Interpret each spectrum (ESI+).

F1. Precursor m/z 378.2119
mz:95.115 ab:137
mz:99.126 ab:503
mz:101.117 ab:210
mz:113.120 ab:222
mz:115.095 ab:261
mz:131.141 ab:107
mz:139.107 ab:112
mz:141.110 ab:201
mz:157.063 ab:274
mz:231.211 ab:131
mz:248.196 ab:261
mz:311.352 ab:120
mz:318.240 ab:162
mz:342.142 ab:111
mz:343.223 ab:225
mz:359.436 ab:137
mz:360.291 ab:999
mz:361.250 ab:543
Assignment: Tentative composition C17H32NO8+. This scan alone may not settle the call. RT = 9.6 min

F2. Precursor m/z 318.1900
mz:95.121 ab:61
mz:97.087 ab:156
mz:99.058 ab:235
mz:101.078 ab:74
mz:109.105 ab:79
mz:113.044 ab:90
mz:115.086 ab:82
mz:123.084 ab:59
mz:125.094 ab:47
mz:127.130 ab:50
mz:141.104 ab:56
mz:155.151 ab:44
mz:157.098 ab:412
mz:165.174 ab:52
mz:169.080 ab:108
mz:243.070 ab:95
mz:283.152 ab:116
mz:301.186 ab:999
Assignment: Composition C15H28NO6+; not identified further. This scan alone may not settle the call. RT = 9.0 min

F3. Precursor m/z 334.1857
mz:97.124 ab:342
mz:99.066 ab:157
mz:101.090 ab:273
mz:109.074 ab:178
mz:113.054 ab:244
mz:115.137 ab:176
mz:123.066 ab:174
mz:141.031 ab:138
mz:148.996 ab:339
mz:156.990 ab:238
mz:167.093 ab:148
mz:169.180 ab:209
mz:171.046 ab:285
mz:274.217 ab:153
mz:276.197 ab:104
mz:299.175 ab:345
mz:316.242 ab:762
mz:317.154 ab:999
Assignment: Fragments with one fitting formula: 123.066 C5H7N4+. RT = 9.7 min

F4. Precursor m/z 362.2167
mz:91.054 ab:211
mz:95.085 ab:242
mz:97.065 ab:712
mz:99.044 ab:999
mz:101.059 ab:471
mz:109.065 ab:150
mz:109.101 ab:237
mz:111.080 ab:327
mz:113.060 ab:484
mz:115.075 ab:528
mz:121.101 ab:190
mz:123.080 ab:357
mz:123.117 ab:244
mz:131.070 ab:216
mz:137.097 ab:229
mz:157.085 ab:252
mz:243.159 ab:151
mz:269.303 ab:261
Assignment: Ion C17H32NO7+, likely [M+NH4]+ of C17H28O7; structure open. (p = 0.79). RT = 9.4 min.
Peak assignments: 243.159 C13H23O4+; 157.085 C8H13O3+; 137.097 C9H13O+; 131.070 C6H11O3+; 123.117 C9H15+; 123.080 C8H11O+; 121.101 C9H13+; 115.075 C6H11O2+; 113.060 C6H9O2+; 111.080 C7H11O+; 109.101 C8H13+; 109.065 C7H9O+; 101.059 C5H9O2+; 99.044 C5H7O2+; 97.065 C6H9O+; 95.085 C7H11+; 91.054 C7H7+

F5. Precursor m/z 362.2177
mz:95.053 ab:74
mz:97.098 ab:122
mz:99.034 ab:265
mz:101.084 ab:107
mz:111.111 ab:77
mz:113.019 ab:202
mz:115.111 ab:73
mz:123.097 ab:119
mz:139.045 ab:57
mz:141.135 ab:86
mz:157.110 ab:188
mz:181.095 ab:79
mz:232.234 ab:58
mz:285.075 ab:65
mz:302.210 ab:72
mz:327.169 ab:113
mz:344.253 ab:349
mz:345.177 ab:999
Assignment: Composition C17H32NO7+; not identified further. This scan alone may not settle the call. RT = 9.7 min

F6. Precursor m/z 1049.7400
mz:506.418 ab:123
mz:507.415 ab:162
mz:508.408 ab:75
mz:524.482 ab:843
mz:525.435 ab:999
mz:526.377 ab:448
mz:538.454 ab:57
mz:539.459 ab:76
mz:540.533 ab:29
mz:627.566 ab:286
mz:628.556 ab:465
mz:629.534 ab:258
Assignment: Composition C52H109N2O14P2+; not identified further. The selected precursor is its M+2 isotope peak. RT = 9.2 min

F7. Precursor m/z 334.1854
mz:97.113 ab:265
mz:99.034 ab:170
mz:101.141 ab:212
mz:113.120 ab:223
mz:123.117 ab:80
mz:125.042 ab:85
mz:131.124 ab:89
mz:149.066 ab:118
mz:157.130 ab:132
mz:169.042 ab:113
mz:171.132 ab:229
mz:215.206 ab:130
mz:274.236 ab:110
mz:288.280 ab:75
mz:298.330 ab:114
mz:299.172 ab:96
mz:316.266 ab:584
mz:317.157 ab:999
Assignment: Composition C15H28NO7+; not identified further. This scan alone may not settle the call. RT = 8.9 min

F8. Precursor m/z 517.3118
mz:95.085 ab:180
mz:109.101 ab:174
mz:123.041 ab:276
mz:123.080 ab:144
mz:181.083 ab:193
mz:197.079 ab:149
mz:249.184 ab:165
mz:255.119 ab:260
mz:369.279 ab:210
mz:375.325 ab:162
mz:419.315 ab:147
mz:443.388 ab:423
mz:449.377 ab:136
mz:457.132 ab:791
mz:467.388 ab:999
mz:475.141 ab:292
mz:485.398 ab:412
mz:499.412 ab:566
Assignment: Fragments with one fitting formula: 123.080 C8H11O+, 109.101 C8H13+, 95.085 C7H11+. RT = 9.6 min

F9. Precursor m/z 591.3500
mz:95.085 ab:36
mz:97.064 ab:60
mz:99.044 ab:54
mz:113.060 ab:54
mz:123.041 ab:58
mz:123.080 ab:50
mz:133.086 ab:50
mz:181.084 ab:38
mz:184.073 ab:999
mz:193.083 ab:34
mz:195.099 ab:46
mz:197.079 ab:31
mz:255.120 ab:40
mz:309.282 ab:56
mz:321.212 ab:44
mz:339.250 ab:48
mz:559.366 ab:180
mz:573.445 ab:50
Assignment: Fragments with one fitting formula: 133.086 C6H13O3+, 113.060 C6H9O2+, 99.044 C5H7O2+. RT = 9.6 min

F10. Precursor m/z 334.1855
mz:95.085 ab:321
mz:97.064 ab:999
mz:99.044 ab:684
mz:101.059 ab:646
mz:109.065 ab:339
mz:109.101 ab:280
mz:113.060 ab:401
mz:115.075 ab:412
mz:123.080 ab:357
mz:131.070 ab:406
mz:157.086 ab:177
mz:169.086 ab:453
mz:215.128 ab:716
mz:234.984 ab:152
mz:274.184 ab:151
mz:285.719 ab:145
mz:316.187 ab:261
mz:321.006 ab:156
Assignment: Tentative composition C15H28NO7+. The call may need more than this one scan. (p = 0.82). RT = 9.0 min.
Peak assignments: 215.128 C11H19O4+; 169.086 C9H13O3+; 157.086 C8H13O3+; 131.070 C6H11O3+; 123.080 C8H11O+; 115.075 C6H11O2+; 113.060 C6H9O2+; 109.101 C8H13+; 109.065 C7H9O+; 101.059 C5H9O2+; 99.044 C5H7O2+; 97.064 C6H9O+; 95.085 C7H11+

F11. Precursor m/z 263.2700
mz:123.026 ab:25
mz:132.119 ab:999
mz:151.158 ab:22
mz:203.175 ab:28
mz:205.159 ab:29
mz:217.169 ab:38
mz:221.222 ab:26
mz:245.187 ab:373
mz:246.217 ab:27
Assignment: Tentative composition C14H35N2O2+. This scan alone may not settle the call. Much of the strong signal is not assigned to this ion. RT = 9.1 min

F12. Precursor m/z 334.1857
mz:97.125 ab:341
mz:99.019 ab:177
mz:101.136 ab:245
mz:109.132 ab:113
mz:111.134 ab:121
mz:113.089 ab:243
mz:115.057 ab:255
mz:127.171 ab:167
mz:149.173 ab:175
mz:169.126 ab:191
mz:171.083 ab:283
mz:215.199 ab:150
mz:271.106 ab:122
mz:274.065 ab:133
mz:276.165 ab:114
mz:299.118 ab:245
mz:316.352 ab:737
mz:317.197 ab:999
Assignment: Fragments with one fitting formula: 99.019 C3H3N2O2+. RT = 9.5 min

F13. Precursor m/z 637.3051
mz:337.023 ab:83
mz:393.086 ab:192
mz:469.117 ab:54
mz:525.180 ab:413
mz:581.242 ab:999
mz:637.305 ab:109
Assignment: Candidate ion formulas, none certain: C28H46N4NaO11+ (100% of fragment height). Losses from the precursor: C4H8 to 581.242. RT = 8.8 min

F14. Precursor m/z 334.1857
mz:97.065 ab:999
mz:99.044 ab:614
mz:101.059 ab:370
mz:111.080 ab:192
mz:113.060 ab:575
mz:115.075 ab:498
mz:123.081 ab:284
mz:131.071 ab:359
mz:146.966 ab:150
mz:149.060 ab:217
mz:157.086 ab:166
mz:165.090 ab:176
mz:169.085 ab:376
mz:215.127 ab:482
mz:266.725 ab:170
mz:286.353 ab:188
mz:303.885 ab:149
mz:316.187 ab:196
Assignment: Tentative composition C15H28NO7+. The call may need more than this one scan. (p = 0.81). RT = 9.4 min.
Peak assignments: 215.127 C11H19O4+; 169.085 C9H13O3+; 165.090 C10H13O2+; 157.086 C8H13O3+; 149.060 C9H9O2+; 131.071 C6H11O3+; 123.081 C8H11O+; 115.075 C6H11O2+; 113.060 C6H9O2+; 111.080 C7H11O+; 101.059 C5H9O2+; 99.044 C5H7O2+; 97.065 C6H9O+

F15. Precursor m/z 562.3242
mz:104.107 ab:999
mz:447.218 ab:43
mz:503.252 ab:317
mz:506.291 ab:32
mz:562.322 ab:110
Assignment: Tentatively the lipid LPC 18:0 (C26H54NO7P, [M+K]+). (p = 0.69). RT = 9.2 min.
Peak assignments: 562.322 C26H54KNO7P+ (precursor); 503.252 C23H45KO7P+ (C3H9N lost); 104.107 C5H14NO+

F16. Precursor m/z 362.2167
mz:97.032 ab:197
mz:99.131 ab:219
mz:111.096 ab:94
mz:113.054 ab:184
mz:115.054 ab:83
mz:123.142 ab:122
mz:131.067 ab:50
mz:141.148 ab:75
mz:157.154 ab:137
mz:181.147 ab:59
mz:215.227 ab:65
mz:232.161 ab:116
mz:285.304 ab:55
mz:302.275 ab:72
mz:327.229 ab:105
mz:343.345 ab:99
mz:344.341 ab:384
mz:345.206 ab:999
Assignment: Composition C17H32NO7+; not identified further. This scan alone may not settle the call. RT = 8.9 min

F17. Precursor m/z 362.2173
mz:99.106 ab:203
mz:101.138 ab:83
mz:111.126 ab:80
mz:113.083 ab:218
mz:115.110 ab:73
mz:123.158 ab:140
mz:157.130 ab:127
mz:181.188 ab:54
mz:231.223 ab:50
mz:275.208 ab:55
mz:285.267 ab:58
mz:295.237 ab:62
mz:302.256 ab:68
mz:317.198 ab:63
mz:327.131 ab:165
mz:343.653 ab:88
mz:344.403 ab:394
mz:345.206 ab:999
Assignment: Composition C17H32NO7+; not identified further. This scan alone may not settle the call. RT = 9.5 min

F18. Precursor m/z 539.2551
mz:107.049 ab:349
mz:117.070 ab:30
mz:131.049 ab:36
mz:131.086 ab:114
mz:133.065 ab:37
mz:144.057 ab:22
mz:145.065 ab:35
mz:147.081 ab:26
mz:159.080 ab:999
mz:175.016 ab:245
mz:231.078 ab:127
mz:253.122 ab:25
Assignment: Candidate ion formulas, none certain: C31H40O6P+ (100% of fragment height). Top candidate: [M+H]+ of C31H39O6P. Under C31H40O6P+: assigned ions: 231.078 C10H16O4P+, 175.016 C6H8O4P+, 159.080 C11H11O+, 131.086 C10H11+, 107.049 C7H7O+. RT = 8.9 min

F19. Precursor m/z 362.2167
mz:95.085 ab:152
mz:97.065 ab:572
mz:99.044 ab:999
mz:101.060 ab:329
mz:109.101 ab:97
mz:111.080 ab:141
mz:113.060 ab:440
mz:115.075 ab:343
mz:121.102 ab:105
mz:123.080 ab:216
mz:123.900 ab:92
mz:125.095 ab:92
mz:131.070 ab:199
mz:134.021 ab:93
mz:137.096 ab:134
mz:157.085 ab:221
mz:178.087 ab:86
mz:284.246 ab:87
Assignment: Ion C17H32NO7+, likely [M+NH4]+ of C17H28O7; structure open. (p = 0.79). RT = 9.0 min.
Peak assignments: 157.085 C8H13O3+; 137.096 C9H13O+; 131.070 C6H11O3+; 123.080 C8H11O+; 121.102 C9H13+; 115.075 C6H11O2+; 113.060 C6H9O2+; 111.080 C7H11O+; 109.101 C8H13+; 101.060 C5H9O2+; 99.044 C5H7O2+; 97.065 C6H9O+; 95.085 C7H11+

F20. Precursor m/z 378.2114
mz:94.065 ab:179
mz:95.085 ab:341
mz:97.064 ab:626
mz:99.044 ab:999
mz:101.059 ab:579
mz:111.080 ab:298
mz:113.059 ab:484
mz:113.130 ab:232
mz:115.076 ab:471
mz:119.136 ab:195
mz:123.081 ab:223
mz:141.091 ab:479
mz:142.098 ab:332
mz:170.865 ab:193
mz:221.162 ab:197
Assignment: Tentative composition C17H32NO8+. The call may need more than this one scan. (p = 0.67). RT = 9.2 min.
Peak assignments: 141.091 C8H13O2+; 123.081 C8H11O+; 115.076 C6H11O2+; 113.059 C6H9O2+; 111.080 C7H11O+; 101.059 C5H9O2+; 99.044 C5H7O2+; 97.064 C6H9O+; 95.085 C7H11+

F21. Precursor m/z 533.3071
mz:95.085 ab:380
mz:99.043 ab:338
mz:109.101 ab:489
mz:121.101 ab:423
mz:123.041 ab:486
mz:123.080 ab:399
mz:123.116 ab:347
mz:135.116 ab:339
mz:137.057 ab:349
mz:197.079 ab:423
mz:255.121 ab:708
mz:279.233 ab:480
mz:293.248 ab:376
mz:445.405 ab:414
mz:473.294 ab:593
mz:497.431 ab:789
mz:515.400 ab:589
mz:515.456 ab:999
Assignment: Tentative composition C28H46NaO8+. RT = 9.5 min

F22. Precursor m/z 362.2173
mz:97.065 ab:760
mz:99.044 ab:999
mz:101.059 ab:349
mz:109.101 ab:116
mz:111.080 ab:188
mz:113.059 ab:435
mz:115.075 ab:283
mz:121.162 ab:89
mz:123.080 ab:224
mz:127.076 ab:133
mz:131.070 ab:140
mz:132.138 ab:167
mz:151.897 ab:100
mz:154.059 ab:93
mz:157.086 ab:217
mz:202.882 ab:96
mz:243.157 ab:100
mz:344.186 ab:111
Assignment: Ion C17H32NO7+, likely [M+NH4]+ of C17H28O7; structure open. (p = 0.79). RT = 9.5 min.
Peak assignments: 157.086 C8H13O3+; 131.070 C6H11O3+; 127.076 C7H11O2+; 123.080 C8H11O+; 115.075 C6H11O2+; 113.059 C6H9O2+; 111.080 C7H11O+; 109.101 C8H13+; 101.059 C5H9O2+; 99.044 C5H7O2+; 97.065 C6H9O+

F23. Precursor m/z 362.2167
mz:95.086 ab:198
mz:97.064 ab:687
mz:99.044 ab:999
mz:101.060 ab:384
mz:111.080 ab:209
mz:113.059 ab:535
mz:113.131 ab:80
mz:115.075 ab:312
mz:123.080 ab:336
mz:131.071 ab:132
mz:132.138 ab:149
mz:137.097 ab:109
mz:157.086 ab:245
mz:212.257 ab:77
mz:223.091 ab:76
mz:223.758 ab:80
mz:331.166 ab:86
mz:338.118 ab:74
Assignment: Ion C17H32NO7+, likely [M+NH4]+ of C17H28O7; structure open. (p = 0.80). RT = 8.9 min.
Peak assignments: 157.086 C8H13O3+; 137.097 C9H13O+; 131.071 C6H11O3+; 123.080 C8H11O+; 115.075 C6H11O2+; 113.059 C6H9O2+; 111.080 C7H11O+; 101.060 C5H9O2+; 99.044 C5H7O2+; 97.064 C6H9O+; 95.086 C7H11+

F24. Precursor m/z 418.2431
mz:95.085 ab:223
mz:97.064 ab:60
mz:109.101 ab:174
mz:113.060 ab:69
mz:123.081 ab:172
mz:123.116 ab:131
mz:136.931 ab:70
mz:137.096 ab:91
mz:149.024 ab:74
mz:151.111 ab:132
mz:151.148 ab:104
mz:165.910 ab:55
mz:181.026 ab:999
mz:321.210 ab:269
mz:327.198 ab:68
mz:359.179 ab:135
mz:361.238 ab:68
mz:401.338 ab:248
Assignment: Fragments with one fitting formula: 151.148 C11H19+, 151.111 C10H15O+, 137.096 C9H13O+, 123.116 C9H15+, 123.081 C8H11O+, 113.060 C6H9O2+, 109.101 C8H13+, 95.085 C7H11+. RT = 9.5 min

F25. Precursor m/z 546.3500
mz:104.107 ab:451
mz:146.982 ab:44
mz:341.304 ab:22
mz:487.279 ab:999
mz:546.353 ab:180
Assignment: Likely the lipid LPC 18:0 (C26H54NO7P, [M+Na]+). (p = 0.70). RT = 9.4 min.
Peak assignments: 546.353 C26H54NNaO7P+ (precursor); 487.279 C23H45NaO7P+ (C3H9N lost); 146.982 C2H5NaO4P+; 104.107 C5H14NO+

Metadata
Acquired on: LTQ Velos ETD
Sample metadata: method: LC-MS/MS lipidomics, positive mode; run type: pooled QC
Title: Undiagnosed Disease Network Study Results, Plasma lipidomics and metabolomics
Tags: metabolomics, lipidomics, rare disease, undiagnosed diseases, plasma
